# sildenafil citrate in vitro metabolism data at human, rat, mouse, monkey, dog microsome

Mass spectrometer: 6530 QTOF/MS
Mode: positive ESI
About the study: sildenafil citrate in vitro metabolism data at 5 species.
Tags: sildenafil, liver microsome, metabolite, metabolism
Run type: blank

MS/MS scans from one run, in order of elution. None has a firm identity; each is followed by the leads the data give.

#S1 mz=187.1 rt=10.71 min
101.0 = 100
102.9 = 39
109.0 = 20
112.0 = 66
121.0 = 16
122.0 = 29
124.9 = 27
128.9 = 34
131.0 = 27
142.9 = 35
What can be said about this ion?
Likely inorganic or metal-containing ion. A better scan would help confirm this. (p = 0.77)

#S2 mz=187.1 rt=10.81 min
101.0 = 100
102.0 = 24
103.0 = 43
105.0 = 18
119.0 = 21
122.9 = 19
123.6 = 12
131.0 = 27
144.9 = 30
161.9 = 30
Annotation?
Likely inorganic or metal-containing ion. A better scan would help confirm this. (p = 0.78)

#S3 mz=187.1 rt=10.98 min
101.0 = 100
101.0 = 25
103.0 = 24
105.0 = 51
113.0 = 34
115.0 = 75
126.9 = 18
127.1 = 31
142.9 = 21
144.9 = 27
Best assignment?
Likely inorganic or metal-containing ion. A better scan would help confirm this. (p = 0.78)

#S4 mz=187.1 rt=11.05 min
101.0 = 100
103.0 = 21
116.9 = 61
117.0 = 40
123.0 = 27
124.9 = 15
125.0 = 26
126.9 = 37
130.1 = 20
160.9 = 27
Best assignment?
Likely inorganic or metal-containing ion. A better scan would help confirm this. (p = 0.77)

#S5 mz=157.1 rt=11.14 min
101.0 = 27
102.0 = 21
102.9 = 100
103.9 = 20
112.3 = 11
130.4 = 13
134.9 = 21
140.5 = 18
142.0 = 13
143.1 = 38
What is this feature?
Best ion formula, uncertain: C6H14NaO3+. Another ion of the same compound would help confirm this.

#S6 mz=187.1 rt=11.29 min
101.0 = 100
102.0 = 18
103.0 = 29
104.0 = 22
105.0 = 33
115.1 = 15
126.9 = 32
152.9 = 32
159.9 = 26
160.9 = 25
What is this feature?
Likely inorganic or metal-containing ion. A better scan would help confirm this. (p = 0.78)

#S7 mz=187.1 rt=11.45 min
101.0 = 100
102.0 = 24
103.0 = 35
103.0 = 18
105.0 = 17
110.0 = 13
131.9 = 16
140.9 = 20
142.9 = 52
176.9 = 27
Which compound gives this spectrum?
Likely inorganic or metal-containing ion. A better scan would help confirm this. (p = 0.77)

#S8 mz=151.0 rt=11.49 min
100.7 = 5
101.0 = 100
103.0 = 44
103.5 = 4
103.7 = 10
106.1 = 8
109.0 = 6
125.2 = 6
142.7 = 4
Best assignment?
Likely inorganic or metal-containing ion. A better scan would help confirm this. (p = 0.73)

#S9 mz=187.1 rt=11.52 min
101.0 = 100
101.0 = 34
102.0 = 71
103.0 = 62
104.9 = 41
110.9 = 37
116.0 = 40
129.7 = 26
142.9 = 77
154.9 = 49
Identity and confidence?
Likely inorganic or metal-containing ion. A better scan would help confirm this. (p = 0.78)

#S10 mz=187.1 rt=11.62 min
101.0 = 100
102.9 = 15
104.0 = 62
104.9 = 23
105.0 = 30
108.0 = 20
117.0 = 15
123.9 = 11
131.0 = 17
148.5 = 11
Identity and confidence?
Likely inorganic or metal-containing ion. A better scan would help confirm this. (p = 0.77)

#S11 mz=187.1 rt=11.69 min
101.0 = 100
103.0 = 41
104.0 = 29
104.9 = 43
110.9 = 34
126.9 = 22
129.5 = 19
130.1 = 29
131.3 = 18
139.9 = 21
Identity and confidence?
Likely inorganic or metal-containing ion. A better scan would help confirm this. (p = 0.77)

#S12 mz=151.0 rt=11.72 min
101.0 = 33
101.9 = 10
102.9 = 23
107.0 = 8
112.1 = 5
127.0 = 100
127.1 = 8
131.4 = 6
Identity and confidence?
Likely inorganic or metal-containing ion. A better scan would help confirm this. (p = 0.76)

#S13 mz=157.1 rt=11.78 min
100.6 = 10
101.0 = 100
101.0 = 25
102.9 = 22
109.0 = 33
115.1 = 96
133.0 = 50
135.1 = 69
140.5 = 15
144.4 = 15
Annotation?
The ion is C6H14NaO3+. Another ion of the same compound would help confirm this.

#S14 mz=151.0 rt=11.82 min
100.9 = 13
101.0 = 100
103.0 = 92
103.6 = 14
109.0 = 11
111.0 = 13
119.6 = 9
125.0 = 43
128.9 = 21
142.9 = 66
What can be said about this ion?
Likely inorganic or metal-containing ion. A better scan would help confirm this. (p = 0.75)

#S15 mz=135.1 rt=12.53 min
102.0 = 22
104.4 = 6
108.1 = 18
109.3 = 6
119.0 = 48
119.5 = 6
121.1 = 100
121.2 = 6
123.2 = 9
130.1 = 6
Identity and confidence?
The ion is C6H15O3+. A better scan would help confirm this. (p = 0.98).
Structure candidates for C6H14O3 [M+H]+, most likely first: Diglyme, COCCOCCOC, p=22% | 2-(2-Ethoxyethoxy)ethanol, CCOCCOCCO, p=4% | 1,2,6-Hexanetriol, OCCCCC(O)CO, p=3% | other, p=71%
